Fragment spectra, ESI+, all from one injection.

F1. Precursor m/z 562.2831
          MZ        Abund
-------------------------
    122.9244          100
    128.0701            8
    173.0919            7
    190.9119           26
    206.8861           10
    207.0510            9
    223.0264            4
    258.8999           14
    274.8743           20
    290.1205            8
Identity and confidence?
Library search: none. Formula: undetermined. Low-mass fragments fit 173.0919 C7H13N2O3+, 128.0701 C6H10NO2+. RT = 0.7 min

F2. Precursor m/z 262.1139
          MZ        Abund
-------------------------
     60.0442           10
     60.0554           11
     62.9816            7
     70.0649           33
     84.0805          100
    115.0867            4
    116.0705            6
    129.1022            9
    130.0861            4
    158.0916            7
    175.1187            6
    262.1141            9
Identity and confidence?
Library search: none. Formula: undetermined. Low-mass fragments fit 60.0442 C2H6NO+. RT = 0.7 min

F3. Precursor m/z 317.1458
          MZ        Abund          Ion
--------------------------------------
     83.0601            9    C4H7N2+
     84.0442            4    C4H6NO+
     84.0805           23    C5H10N+
    113.0708           17   C5H9N2O+
    126.0912           15   C7H12NO+
    159.0764          100 C6H11N2O3+
Which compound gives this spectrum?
Tentative composition C12H21N4O6+. Confidence 0.70. RT = 0.8 min

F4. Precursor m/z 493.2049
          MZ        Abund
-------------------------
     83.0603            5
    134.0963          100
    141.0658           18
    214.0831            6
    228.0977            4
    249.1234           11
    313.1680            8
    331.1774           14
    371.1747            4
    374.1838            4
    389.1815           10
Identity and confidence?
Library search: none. Tentative formulas, best first: C21H29N6O8+ (score 0.09, explains 80%). Low-mass fragments fit 141.0658 C6H9N2O2+, 134.0963 C9H12N+, 83.0603 C4H7N2+. RT = 1.3 min

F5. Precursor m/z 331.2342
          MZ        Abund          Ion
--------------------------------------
     70.0647            6     C4H8N+
     84.0442            9    C4H6NO+
     84.0805          100    C5H10N+
     86.0962           11    C5H12N+
    129.1021           60  C6H13N2O+
    130.0498           13   C5H8NO3+
    134.0963            5    C9H12N+
    147.0764            7 C5H11N2O3+
    200.1389            4 C9H18N3O2+
Which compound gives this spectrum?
[M+H]+ of C15H30N4O4; a weak lead is Lys-Ala-Leu, CC(C)CC(NC(=O)C(C)NC(=O)C(N)CCCCN)C(=O)O or something close to it. Likely class: Polypeptides. Confidence 0.52. RT = 1.3 min.
Chance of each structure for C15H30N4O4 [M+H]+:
  Lys-Ala-Ile, CCC(C)C(NC(=O)C(C)NC(=O)C(N)CCCCN)C(=O)O (0.30)
  Lys-Ala-Leu, CC(C)CC(NC(=O)C(C)NC(=O)C(N)CCCCN)C(=O)O (0.12)
  Lys-Ile-Ala, CCC(C)C(NC(=O)C(N)CCCCN)C(=O)NC(C)C(=O)O (0.05)
  not listed (0.53)

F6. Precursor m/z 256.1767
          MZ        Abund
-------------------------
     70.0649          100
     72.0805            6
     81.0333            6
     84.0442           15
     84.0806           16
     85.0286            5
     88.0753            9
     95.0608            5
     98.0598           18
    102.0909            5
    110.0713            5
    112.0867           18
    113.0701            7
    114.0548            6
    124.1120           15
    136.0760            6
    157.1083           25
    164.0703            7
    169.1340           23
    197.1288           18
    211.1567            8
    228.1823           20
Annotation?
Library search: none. Tentative formulas, best first: C11H22N5O2+ (score 0.37, explains 89%). Neutral losses: CO to 228.1823. Low-mass fragments fit 169.1340 C9H17N2O+, 157.1083 C6H13N4O+, 124.1120 C8H14N+, 112.0867 C5H10N3+, 84.0806 C5H10N+, 72.0805 C4H10N+, 70.0649 C4H8N+. Commonly read as 84.0806 (lysine or pipecolate immonium), 70.0649 (proline immonium), though other structures fit. RT = 1.5 min

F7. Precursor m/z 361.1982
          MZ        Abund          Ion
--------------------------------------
     70.0654           70     C4H8N+
     72.0810           67    C4H10N+
     84.0447           35    C4H6NO+
     84.0811           17    C5H10N+
     86.0969           19    C5H12N+
     87.0555            7   C3H7N2O+
     88.0396            8   C3H6NO2+
    100.0507           12   C3H6N3O+
    112.0874           13   C5H10N3+
    114.0554            8   C5H8NO2+
    116.0710           19  C5H10NO2+
    118.0869           27  C5H12NO2+
    126.0914            8   C7H12NO+
    129.1029           69  C6H13N2O+
    130.0497           10   C5H8NO3+
    132.0812           11    C9H10N+
    140.0829            7
    141.0662            8  C6H9N2O2+
    157.1093           11
    158.0934           22
    159.0926           64
    160.0618           16    C7H6N5+
    169.0620           16
    174.0769           12    C8H8N5+
    175.1202          100
    198.0879           13 C8H12N3O3+
    299.1525            9
    361.2007           24 C17H25N6O3+ (precursor)
Annotation?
C17H25N6O3+; most likely C17H24N6O3 as [M+H]+. No structure assigned. Confidence 0.75. RT = 1.5 min.
Chance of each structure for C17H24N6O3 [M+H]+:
  tryptophylarginine, NC(N)=NCCCC(NC(=O)C(N)Cc1c[nH]c2ccccc12)C(=O)O (0.38)
  not listed (0.62)

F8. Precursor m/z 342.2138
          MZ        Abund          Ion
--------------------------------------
     70.0650          100     C4H8N+
     84.0443            5    C4H6NO+
     84.0808           13    C5H10N+
     86.0964            6    C5H12N+
    114.0662            8   C4H8N3O+
    116.0704           13  C5H10NO2+
    166.0978           32  C8H12N3O+
    229.1300           19 C9H17N4O3+
    229.1552            7 C11H21N2O3+
    342.2126            8 C15H28N5O4+ (precursor)
Best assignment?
C15H28N5O4+; most likely C15H27N5O4 as [M+H]+. No structure assigned. Likely class: Carboxylic acids and derivatives. Confidence 0.89. RT = 1.7 min

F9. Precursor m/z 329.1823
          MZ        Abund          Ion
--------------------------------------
     70.0649          100     C4H8N+
     72.0805           21    C4H10N+
     84.0441            4    C4H6NO+
     84.0805           10    C5H10N+
     86.0959            5    C5H12N+
     87.0548            5   C3H7N2O+
    120.0807            5    C8H10N+
    125.0712            9   C6H9N2O+
    134.0964           18    C9H12N+
    150.0914           16   C9H12NO+
    170.0555            4  C6H8N3O3+
    184.1072            5 C8H14N3O2+
    195.0767            5 C9H11N2O3+
    196.0970           54 C10H14NO3+
    215.1397           22 C10H19N2O3+
    225.1239           31 C11H17N2O3+
    253.1188            9 C12H17N2O4+
    295.1300           13
Annotation?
[M+H]+ of C14H24N4O5; a weak lead is Asn-Pro-Val, CC(C)C(NC(=O)C1CCCN1C(=O)C(N)CC(N)=O)C(=O)O or something close to it. Confidence 0.67. RT = 1.8 min.
Chance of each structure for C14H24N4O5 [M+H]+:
  Asn-Pro-Val, CC(C)C(NC(=O)C1CCCN1C(=O)C(N)CC(N)=O)C(=O)O (0.67)
  not listed (0.33)

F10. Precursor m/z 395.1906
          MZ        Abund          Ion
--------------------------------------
     70.0648           79     C4H8N+
     71.0682           19
     72.0804            5    C4H10N+
     81.0334            6     C5H5O+
     84.0441            7    C4H6NO+
     84.0806           16    C5H10N+
     87.0551            5   C3H7N2O+
    120.0806          100    C8H10N+
    121.0841           10
    129.1022           11  C6H13N2O+
    134.0441            6   C4H8NO4+
    136.0756           51   C8H10NO+
    137.0796            7
    146.0962           33   C10H12N+
    147.0995           33
    150.0580            5
    165.1006            7 C7H14N2NaO+
    166.0839           16 C7H13NNaO2+
    183.0742           18 C6H12N2NaO3+
    217.0996            7
    223.7617            5
    231.0978           26 C9H15N2O5+
    232.1011           29
    235.1055           20 C10H16N2NaO3+
    248.0898            5 C11H15NNaO4+
    253.1162           37 C10H18N2NaO4+
    262.1238           16
    395.1906           10 C16H28N4NaO6+ (precursor)
What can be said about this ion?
C16H28N4NaO6+; most likely C16H28N4O6 as [M+Na]+. No structure assigned. Likely class: Carboxylic acids and derivatives. A better scan would help confirm this. Confidence 0.91. RT = 1.8 min.
Chance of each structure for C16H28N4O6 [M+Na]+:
  (Ac)2-Lys-Ala-Ala, CC(=O)NCCCCC(NC(C)=O)C(=O)NC(C)C(=O)NC(C)C(=O)O (0.15)
  CC(=O)NCCCCC(NC(C)=O)C(=O)NC(CCCC(N)=O)C(=O)O (in silico) (0.03)
  not listed (0.82)

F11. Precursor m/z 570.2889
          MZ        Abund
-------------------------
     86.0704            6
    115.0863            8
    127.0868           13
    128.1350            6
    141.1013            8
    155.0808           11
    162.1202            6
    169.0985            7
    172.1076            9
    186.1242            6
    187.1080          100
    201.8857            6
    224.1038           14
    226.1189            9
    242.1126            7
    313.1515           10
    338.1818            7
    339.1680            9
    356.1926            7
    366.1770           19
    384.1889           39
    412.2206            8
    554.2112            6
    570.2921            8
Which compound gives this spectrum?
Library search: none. Formula: undetermined. Low-mass fragments fit 172.1076 C7H14N3O2+, 127.0868 C6H11N2O+, 115.0863 C5H11N2O+. RT = 1.8 min

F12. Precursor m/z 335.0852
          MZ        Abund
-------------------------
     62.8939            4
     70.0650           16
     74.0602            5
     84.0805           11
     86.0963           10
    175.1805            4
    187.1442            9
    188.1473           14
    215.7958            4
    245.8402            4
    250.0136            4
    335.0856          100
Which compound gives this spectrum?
The ion is C13H16N2NaO7+. Another ion of the same compound would help confirm this. RT = 1.9 min

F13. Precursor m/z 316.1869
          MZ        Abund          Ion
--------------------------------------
     70.0649           27     C4H8N+
     72.0806           47    C4H10N+
     84.0442           24    C4H6NO+
     84.0806            8    C5H10N+
     86.0962          100    C5H12N+
    102.0548            5   C4H8NO2+
    118.0861           22  C5H12NO2+
    130.0498           15   C5H8NO3+
    143.1179           35  C7H15N2O+
    148.0605           15  C5H10NO4+
    184.0974            7  C9H14NO3+
    187.1081           12 C8H15N2O3+
    247.1294            7 C10H19N2O5+
What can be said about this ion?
C14H26N3O5+; most likely C14H25N3O5 as [M+H]+. No structure assigned. Confidence 0.75. RT = 1.9 min

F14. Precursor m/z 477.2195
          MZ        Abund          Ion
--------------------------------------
     69.0695            4      C5H9+
     84.0441           17    C4H6NO+
     86.0960           64    C5H12N+
    102.0546           16   C4H8NO2+
    126.0546            4   C6H8NO2+
    129.0659            4  C5H9N2O2+
    130.0496           14   C5H8NO3+
    141.0654            5  C6H9N2O2+
    148.0601           55  C5H10NO4+
    170.0445            6   C7H8NO4+
    171.0761            8 C7H11N2O3+
    187.1440            6 C9H19N2O2+
    189.0868           24 C7H13N2O4+
    197.1282           28 C10H17N2O2+
    199.0708           12 C8H11N2O4+
    215.1390           72 C10H19N2O3+
    217.0818           49 C8H13N2O5+
    225.1231           12 C11H17N2O3+
    235.0925          100 C8H15N2O6+
    243.1343            9 C11H19N2O4+
    261.1446           25 C11H21N2O5+
    312.1550           11 C14H22N3O5+
    330.1657            6 C14H24N3O6+
Annotation?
C19H33N4O10+; most likely C19H32N4O10 as [M+H]+. No structure assigned. Likely class: Polypeptides. Confidence 0.77. RT = 1.9 min

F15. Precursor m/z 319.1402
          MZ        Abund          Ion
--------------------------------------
     86.0964            7    C5H12N+
     87.0553            5   C3H7N2O+
     88.0393            9   C3H6NO2+
     98.0964            5    C6H12N+
    130.0653           20     C9H8N+
    132.0809           26    C9H10N+
    144.0810            7   C10H10N+
    159.0918          100  C10H11N2+
    160.0761            6  C10H10NO+
    170.0604           58   C11H8NO+
    187.0867            7 C11H11N2O+
    302.1140            4 C15H16N3O4+
Best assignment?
[M+H]+ of C15H18N4O4; probably Trp-Asn, NC(=O)CC(NC(=O)C(N)Cc1c[nH]c2ccccc12)C(=O)O or a near isomer. Likely class: Carboxylic acids and derivatives. Confidence 0.77. RT = 1.9 min.
Chance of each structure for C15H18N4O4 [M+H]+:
  Trp-Asn, NC(=O)CC(NC(=O)C(N)Cc1c[nH]c2ccccc12)C(=O)O (0.77)
  not listed (0.23)

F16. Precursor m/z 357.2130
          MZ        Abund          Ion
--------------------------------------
     70.0649           76     C4H8N+
     72.0805           11    C4H10N+
     84.0442           12    C4H6NO+
     84.0806           39    C5H10N+
     86.0962           18    C5H12N+
    116.0702            4  C5H10NO2+
    129.1021          100  C6H13N2O+
    130.0497           20   C5H8NO3+
    147.0764           33 C5H11N2O3+
    183.1492           11 C10H19N2O+
    222.1241            6 C11H16N3O2+
    240.1346           13 C11H18N3O3+
    244.1295           50 C10H18N3O4+
    357.2133            6 C16H29N4O5+ (precursor)
Identity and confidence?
[M+H]+ of C16H28N4O5; a weak lead is Ile-Pro-Gln, CCC(C)C(N)C(=O)N1CCCC1C(=O)NC(CCC(N)=O)C(=O)O or something close to it. Confidence 0.52. RT = 2.0 min.
Chance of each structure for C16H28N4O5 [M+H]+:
  Leu-Pro-Gln, CC(C)CC(N)C(=O)N1CCCC1C(=O)NC(CCC(N)=O)C(=O)O (0.15)
  Ile-Pro-Gln, CCC(C)C(N)C(=O)N1CCCC1C(=O)NC(CCC(N)=O)C(=O)O (0.12)
  not listed (0.73)

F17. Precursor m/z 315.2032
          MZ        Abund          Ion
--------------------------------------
     60.0442           16    C2H6NO+
     70.0648          100     C4H8N+
     71.0489            8     C4H7O+
     72.0442            9    C3H6NO+
     72.0805           62    C4H10N+
     83.0600           16    C4H7N2+
     84.0441           22    C4H6NO+
     84.0805           16    C5H10N+
     85.0394            8   C3H5N2O+
     86.0961           11    C5H12N+
     95.0601           23    C5H7N2+
    112.0867           16   C5H10N3+
    113.0707           43   C5H9N2O+
    114.0742           15
    115.0864           21  C5H11N2O+
    118.0861           14  C5H12NO2+
    130.0650           25     C9H8N+
    141.0657            7  C6H9N2O2+
    157.0971            8 C7H13N2O2+
    157.1336           11  C8H17N2O+
    158.0813            9  C7H12NO3+
    158.1367           10
    159.0764           84 C6H11N2O3+
    160.0795           48
    170.0601           21   C11H8NO+
    199.0702            7 C8H11N2O4+
    199.1184            8 C8H15N4O2+
    217.1299           78 C8H17N4O3+
Annotation?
The ion is C14H27N4O4+. Likely class: Carboxylic acids and derivatives. A better scan would help confirm this. Confidence 0.92. RT = 2.1 min

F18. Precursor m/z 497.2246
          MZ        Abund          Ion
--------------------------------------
     70.0649            4     C4H8N+
     74.0598           29    C3H8NO+
     84.0442            7    C4H6NO+
    102.0548           12   C4H8NO2+
    120.0653           21  C4H10NO3+
    120.0807          100    C8H10N+
    136.0758            4   C8H10NO+
    159.0761            7 C6H11N2O3+
    185.0921           18 C8H13N2O3+
    186.0915           13  C12H12NO+
    203.0824            4
    203.1027           51 C8H15N2O4+
    213.0869           10 C9H13N2O4+
    221.1135           50 C8H17N2O5+
    231.0969            5 C9H15N2O5+
    249.1237           65 C13H17N2O3+
    277.1190           38 C14H17N2O4+
    296.1242            6 C13H18N3O5+
    314.1361            9
    378.1678            5
Identity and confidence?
C22H33N4O9+; most likely C22H32N4O9 as [M+H]+. No structure assigned. Confidence 0.76. RT = 2.1 min

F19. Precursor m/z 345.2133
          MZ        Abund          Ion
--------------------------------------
     70.0654           12     C4H8N+
     72.0810          100    C4H10N+
     83.0607           15    C4H7N2+
     84.0447           14    C4H6NO+
     84.0810            7    C5H10N+
     86.0967            8    C5H12N+
    116.0713           12  C5H10NO2+
    118.0868           30  C5H12NO2+
    119.0497            5     C8H7O+
    129.1030           15  C6H13N2O+
    133.0325            6
    136.0765           56   C8H10NO+
    138.0922            7   C8H12NO+
    155.1188            8
    182.1301           49
    183.1142           38
    189.1246            6
    200.1407           14
    210.1249            9
    327.2049            4
Which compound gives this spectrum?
[M+H]+ of C15H28N4O5; a weak lead is Gln-Val-Val, CC(C)C(NC(=O)C(NC(=O)C(N)CCC(N)=O)C(C)C)C(=O)O or something close to it. Confidence 0.51. RT = 2.2 min.
Chance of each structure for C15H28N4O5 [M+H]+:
  Gln-Val-Val, CC(C)C(NC(=O)C(NC(=O)C(N)CCC(N)=O)C(C)C)C(=O)O (0.39)
  not listed (0.61)

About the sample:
Organism: Amycolatopsis japonicum
Instrument: Orbitrap ID-X
Study design: Spatial metabolomics of Amycolatopsis japonicum on agar plates interacting with different soil bacterial strains. The design compares a strain with a deletion of the EDDS biosynthesis gene with a strain of Sp44 as interaction partners, sampled at several positions on the plate.
Preparation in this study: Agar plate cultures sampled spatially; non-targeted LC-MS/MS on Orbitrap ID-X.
Sample: setting: agar plate
Data set: Spatial Metabolomics of Amycolatopsis japonicum and different soil strain interactions
Tags: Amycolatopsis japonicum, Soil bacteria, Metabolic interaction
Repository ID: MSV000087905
